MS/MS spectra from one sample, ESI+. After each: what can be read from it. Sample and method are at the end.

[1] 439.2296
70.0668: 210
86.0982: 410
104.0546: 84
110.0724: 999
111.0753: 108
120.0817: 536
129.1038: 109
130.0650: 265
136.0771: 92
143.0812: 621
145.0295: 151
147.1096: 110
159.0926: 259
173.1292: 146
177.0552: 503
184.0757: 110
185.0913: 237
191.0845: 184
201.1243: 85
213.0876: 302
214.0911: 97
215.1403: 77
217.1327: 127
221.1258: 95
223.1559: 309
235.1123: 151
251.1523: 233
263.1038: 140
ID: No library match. Formula: undetermined. By mass alone: 143.0812 C6H11N2O2+, 130.0650 C9H8N+. Often a marker: 130.0650 (indole methylene); isomers are possible. Retention time: 229 s.

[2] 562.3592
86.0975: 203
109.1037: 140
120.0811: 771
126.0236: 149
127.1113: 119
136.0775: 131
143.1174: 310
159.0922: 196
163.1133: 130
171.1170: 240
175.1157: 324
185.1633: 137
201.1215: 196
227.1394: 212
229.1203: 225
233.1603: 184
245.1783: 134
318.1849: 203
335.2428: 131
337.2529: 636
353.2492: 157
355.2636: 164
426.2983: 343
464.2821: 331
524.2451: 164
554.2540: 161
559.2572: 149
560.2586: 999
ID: Ion C29H48N5O6+, likely [M+H]+ of C29H47N5O6; structure open. This scan alone may not settle the call. Estimated probability 0.91. Retention time: 262 s.
Fragment ions: 86.0975 = C5H12N+ | 127.1113 = C8H15O+ | 159.0922 = C10H11N2+ | 171.1170 = C13H15+ | 227.1394 = C11H19N2O3+ | 229.1203 = C10H17N2O4+ | 233.1603 = C9H21N4O3+ | 318.1849 = C19H26O4+• | 335.2428 = C17H35O6+ | 337.2529 = C24H33O+ | 353.2492 = C24H33O2+ | 355.2636 = C24H35O2+ | 426.2983 = C22H40N3O5+ (loss of C7H8N2O) | 464.2821 = C27H36N4O3+•

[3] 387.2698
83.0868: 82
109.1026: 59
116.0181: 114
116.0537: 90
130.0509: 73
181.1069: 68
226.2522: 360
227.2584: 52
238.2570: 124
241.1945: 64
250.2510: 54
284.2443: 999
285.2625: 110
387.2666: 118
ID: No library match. Formula: undetermined. By mass alone: 130.0509 C5H8NO3+, 83.0868 C6H11+. Retention time: 452 s.

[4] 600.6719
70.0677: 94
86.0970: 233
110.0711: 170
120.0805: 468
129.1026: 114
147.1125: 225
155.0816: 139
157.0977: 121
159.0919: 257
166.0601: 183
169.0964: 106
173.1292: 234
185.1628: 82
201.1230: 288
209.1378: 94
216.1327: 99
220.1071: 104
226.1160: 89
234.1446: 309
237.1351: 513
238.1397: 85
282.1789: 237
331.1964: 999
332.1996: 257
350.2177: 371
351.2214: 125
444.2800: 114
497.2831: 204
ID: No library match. Formula: undetermined. By mass alone: 159.0919 C10H11N2+, 147.1125 C6H15N2O2+, 110.0711 C5H8N3+, 86.0970 C5H12N+. Often a marker: 159.0919 (tryptophan immonium), 110.0711 (histidine immonium), 86.0970 (leucine or isoleucine immonium); isomers are possible. Retention time: 254 s.

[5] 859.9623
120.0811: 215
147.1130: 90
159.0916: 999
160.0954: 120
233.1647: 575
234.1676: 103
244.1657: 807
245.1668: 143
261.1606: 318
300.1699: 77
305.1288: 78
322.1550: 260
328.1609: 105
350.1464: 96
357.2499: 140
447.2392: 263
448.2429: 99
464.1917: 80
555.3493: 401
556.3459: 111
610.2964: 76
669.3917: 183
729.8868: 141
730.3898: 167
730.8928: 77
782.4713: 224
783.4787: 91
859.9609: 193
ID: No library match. Formula: undetermined. By mass alone: 159.0916 C10H11N2+, 147.1130 C6H15N2O2+. Often a marker: 159.0916 (tryptophan immonium); isomers are possible. Retention time: 244 s.

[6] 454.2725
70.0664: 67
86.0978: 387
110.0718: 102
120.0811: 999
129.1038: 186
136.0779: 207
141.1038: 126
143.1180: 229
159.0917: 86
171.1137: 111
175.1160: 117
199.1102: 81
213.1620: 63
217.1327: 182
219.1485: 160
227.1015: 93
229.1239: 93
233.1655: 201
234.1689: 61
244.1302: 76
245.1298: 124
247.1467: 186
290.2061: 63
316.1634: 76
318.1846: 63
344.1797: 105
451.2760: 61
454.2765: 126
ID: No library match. Formula: undetermined. By mass alone: 159.0917 C10H11N2+, 70.0664 C4H8N+. Retention time: 244 s.

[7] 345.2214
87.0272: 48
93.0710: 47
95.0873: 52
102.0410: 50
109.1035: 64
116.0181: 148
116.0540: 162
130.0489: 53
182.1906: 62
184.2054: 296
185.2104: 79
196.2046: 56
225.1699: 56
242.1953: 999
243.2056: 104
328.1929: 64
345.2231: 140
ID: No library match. Candidate ion formulas, none certain: C17H33N2O3S+ (50% of fragment height). Retention time: 388 s.

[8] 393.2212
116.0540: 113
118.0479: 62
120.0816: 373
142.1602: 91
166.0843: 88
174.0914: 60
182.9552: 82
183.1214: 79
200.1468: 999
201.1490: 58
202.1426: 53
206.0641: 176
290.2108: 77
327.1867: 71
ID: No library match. Candidate ion formulas, none certain: C21H33N2O3S+ (79% of fragment height). By mass alone: 142.1602 C9H20N+. Retention time: 402 s.

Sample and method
Organism or sample type: Mus musculus
Instrument: impact
Study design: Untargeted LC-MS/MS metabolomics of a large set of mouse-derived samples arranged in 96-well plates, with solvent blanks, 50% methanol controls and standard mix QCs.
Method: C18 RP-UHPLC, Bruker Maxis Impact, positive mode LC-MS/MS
